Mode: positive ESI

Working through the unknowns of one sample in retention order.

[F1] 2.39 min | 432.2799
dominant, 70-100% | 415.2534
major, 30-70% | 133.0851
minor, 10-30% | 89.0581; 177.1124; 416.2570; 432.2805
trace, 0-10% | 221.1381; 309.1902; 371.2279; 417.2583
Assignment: [M+NH4]+ of C18H38O10, probably Nonaethylene glycol, OCCOCCOCCOCCOCCOCCOCCOCCOCCO. Class: Organooxygen compounds.
Fragment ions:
133.0851 C6H13O3+ from *CCOCCOCCO
177.1124 C8H17O4+ from *CCOCCOCCOCCO
221.1381 C10H21O5+ from *CCOCCOCCOCCOCCO
415.2534 C18H39O10+
432.2805 precursor
Ranked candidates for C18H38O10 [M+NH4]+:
Nonaethylene glycol, OCCOCCOCCOCCOCCOCCOCCOCCOCCO 87%
not listed 13%

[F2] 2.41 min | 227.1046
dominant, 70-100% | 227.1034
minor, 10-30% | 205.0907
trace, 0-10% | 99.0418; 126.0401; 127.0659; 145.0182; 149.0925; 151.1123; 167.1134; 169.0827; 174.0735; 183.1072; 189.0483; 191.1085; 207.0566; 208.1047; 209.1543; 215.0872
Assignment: Not annotated.

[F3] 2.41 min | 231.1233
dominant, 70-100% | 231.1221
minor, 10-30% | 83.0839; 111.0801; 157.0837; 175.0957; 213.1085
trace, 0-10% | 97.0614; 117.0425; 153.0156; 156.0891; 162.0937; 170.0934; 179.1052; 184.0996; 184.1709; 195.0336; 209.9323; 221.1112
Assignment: The ion is C11H19O5+. This scan alone may not settle the call.

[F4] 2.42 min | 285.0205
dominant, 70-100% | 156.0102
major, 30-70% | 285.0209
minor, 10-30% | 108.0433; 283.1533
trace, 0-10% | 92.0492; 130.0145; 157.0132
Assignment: Tentatively Sulfachloropyridazine, Nc1ccc(S(=O)(=O)Nc2ccc(Cl)nn2)cc1 (C10H9ClN4O2S, [M+H]+). Class: Benzene and substituted derivatives. This scan alone may not settle the call.
Fragment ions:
108.0433 C6H6NO+
156.0102 C6H6NO2S+
285.0209 precursor
Ranked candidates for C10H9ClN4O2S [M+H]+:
Sulfachloropyridazine, Nc1ccc(S(=O)(=O)Nc2ccc(Cl)nn2)cc1 52%
Sulfaclozine, Nc1ccc(S(=O)(=O)Nc2cncc(Cl)n2)cc1 34%
sulfachlorpyrazine, Nc1ccc(S(=O)(=O)Nc2cnc(Cl)cn2)cc1 3%
not listed 11%

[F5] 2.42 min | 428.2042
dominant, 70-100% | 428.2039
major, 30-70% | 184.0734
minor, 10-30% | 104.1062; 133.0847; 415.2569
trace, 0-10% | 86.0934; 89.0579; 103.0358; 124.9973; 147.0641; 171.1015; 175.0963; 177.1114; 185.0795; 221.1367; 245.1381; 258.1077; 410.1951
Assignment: Likely the lipid LPC 9:1;O2 (C17H34NO9P, [M+H]+).
Fragment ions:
104.1062 C5H14NO+
133.0847 C6H13O3+
147.0641 C6H11O4+
171.1015 C9H15O3+
175.0963 C8H15O4+
177.1114 C8H17O4+
184.0734 C5H15NO4P+
221.1367 C10H21O5+
245.1381 C12H21O5+
428.2039 precursor

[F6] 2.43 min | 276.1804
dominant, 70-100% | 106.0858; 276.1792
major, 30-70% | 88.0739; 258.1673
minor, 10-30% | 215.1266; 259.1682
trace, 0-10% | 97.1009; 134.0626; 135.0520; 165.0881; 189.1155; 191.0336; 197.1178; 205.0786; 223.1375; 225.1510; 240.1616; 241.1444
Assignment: Likely formula C13H25NO5 ([M+H]+, ion C13H26NO5+). This scan alone may not settle the call.
Fragment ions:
97.1009 C7H13+
106.0858 C4H12NO2+
215.1266 C11H19O4+
276.1792 precursor
Ranked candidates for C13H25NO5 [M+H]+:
O=C(O)CCCCCCCC(=O)N(CCO)CCO (in silico) 18%
not listed 82%

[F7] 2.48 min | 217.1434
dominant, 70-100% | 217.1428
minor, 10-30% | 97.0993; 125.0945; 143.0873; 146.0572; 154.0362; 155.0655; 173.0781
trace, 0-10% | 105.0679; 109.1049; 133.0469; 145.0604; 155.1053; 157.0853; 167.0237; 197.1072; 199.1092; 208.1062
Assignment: Best ion formula, uncertain: C11H21O4+.

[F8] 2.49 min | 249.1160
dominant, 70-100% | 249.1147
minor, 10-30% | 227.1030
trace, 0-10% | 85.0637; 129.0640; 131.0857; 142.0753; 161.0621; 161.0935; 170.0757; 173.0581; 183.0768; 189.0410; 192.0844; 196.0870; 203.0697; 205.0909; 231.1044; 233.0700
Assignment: Losses from the precursor: H2O to 231.1044.

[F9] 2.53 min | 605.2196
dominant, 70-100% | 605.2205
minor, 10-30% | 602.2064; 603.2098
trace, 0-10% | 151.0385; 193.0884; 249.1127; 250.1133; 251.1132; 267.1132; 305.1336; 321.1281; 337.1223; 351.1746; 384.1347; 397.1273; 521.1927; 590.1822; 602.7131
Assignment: The ion is C28H38NaO13+. This scan alone may not settle the call.

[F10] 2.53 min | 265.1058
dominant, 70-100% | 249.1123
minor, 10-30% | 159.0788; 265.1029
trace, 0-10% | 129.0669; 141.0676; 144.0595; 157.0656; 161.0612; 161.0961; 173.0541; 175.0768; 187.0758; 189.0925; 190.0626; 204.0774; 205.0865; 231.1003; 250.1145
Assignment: Best ion formula, uncertain: C14H17O5+. This scan alone may not settle the call.

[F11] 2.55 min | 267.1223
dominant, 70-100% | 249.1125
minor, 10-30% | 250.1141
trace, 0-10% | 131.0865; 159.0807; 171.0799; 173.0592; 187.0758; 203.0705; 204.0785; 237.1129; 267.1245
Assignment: Likely formula C14H18O5 ([M+H]+, ion C14H19O5+).

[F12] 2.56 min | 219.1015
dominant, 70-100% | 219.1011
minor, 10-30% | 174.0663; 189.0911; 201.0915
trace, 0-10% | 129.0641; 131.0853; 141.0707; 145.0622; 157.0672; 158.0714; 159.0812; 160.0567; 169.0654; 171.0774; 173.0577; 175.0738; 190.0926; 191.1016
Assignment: The ion is C13H15O3+. This scan alone may not settle the call.

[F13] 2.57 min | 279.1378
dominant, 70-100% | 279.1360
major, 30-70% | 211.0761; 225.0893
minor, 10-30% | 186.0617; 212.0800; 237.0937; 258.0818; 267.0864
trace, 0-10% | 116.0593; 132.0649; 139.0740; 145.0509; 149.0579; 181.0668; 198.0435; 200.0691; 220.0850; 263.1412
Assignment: The ion is C19H19O2+. This scan alone may not settle the call.

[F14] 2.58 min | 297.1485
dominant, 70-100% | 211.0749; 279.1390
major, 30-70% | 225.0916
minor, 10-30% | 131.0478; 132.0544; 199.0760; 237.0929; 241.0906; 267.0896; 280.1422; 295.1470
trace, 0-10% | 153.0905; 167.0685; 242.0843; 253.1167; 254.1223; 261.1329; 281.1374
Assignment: The ion is C19H21O3+. This scan alone may not settle the call.

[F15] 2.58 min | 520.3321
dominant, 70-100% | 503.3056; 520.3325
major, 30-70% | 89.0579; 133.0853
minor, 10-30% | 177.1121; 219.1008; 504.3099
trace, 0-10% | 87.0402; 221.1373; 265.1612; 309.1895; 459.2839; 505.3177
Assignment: [M+NH4]+ of C22H46O12, probably undecaethylene glycol, OCCOCCOCCOCCOCCOCCOCCOCCOCCOCCOCCO. Class: Organooxygen compounds. This scan alone may not settle the call.
Fragment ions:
133.0853 C6H13O3+ from *CCOCCOCCO
177.1121 C8H17O4+ from *CCOCCOCCOCCO
219.1008 C13H15O3+
221.1373 C10H21O5+ from *CCOCCOCCOCCOCCO
503.3056 C22H47O12+
520.3325 precursor
Ranked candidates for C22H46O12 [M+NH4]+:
undecaethylene glycol, OCCOCCOCCOCCOCCOCCOCCOCCOCCOCCOCCO 71%
not listed 29%

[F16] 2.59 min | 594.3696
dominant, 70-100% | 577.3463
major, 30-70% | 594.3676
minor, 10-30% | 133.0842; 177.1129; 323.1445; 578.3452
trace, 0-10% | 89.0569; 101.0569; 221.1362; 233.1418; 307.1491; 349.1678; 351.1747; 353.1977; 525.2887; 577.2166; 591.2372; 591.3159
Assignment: The ion is C25H56NO14+. This scan alone may not settle the call.

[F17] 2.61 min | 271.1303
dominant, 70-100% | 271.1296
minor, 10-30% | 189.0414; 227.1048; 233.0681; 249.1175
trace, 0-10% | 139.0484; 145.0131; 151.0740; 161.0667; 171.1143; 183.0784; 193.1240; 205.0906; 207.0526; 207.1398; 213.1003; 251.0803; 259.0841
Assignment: Best ion formula, uncertain: C15H20NaO3+. This scan alone may not settle the call.

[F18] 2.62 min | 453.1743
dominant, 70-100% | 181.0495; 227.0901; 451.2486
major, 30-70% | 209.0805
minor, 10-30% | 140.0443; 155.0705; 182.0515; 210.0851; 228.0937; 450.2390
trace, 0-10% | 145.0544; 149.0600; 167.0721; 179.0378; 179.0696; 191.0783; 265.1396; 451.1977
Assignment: Best ion formula, uncertain: C22H29O10+. This scan alone may not settle the call.
Fragment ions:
149.0600 C9H9O2+
155.0705 C8H11O3+
179.0696 C10H11O3+
181.0495 C9H9O4+
209.0805 C11H13O4+
227.0901 C11H15O5+

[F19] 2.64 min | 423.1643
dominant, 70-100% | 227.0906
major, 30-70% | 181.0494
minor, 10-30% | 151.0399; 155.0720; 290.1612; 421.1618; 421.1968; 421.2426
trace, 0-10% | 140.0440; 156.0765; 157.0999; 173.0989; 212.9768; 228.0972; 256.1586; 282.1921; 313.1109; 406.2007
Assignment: Best ion formula, uncertain: C21H27O9+.
Fragment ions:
157.0999 C12H13+
181.0494 C9H9O4+
227.0906 C11H15O5+
Ranked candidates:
COc1cc(C(O)C(CO)Oc2c(OC)cc(C(O)C(O)CO)cc2OC)ccc1O as [M+H-H2O]+ 30%
COc1cc(C(O)C(CO)Oc2c(OC)cc(C(=O)CCO)cc2OC)ccc1O as [M+H]+ 8%
not listed 62%

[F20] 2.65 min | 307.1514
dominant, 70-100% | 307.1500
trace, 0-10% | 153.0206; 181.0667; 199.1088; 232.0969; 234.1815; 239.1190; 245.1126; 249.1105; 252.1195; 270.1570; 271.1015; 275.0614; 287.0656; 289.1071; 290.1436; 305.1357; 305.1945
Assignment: Best ion formula, uncertain: C15H24NaO5+.

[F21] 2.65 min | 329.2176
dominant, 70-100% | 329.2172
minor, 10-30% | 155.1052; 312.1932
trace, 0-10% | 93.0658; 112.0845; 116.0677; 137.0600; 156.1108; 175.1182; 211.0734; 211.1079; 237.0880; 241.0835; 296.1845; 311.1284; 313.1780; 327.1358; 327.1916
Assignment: The ion is C15H29N4O4+. This scan alone may not settle the call.

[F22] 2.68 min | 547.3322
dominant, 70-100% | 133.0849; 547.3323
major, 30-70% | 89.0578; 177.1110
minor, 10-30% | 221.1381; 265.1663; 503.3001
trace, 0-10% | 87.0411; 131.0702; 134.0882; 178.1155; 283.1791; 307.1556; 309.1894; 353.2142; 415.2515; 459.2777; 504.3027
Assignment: [M+H]+ of C24H50O13, probably dodecaethylene glycol, OCCOCCOCCOCCOCCOCCOCCOCCOCCOCCOCCOCCO. Class: Organooxygen compounds.
Fragment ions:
131.0702 C6H11O3+
133.0849 C6H13O3+ from *CCOCCOCCO
177.1110 C8H17O4+ from *CCOCCOCCOCCO
221.1381 C10H21O5+ from *CCOCCOCCOCCOCCO
309.1894 C14H29O7+ from *CCOCCOCCOCCOCCOCCOCCO
415.2515 C18H39O10+ from *OCCOCCOCCOCCOCCOCCOCCOCCOCCO
459.2777 C20H43O11+ from *OCCOCCOCCOCCOCCOCCOCCOCCOCCOCCO
547.3323 precursor
Ranked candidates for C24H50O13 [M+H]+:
dodecaethylene glycol, OCCOCCOCCOCCOCCOCCOCCOCCOCCOCCOCCOCCO 71%
not listed 29%

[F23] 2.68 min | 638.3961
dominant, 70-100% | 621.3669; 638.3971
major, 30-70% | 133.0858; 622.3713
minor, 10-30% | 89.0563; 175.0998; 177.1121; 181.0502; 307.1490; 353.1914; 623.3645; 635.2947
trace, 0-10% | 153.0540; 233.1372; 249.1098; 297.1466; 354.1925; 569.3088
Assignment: Best ion formula, uncertain: C27H60NO15+. This scan alone may not settle the call.

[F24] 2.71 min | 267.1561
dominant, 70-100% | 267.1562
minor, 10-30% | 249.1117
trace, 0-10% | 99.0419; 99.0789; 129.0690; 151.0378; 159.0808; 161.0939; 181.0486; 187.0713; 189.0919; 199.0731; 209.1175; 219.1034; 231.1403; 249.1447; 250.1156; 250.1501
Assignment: The ion is C13H24NaO4+.

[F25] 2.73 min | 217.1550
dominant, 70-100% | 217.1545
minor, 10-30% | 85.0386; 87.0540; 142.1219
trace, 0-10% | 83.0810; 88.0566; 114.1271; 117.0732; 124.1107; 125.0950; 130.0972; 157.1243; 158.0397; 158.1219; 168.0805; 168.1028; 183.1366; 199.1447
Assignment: Best ion formula, uncertain: C10H21N2O3+.
Fragment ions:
85.0386 C3H5N2O+
87.0540 C3H7N2O+
114.1271 C7H16N+
124.1107 C8H14N+
125.0950 C8H13O+
142.1219 C8H16NO+
217.1545 precursor
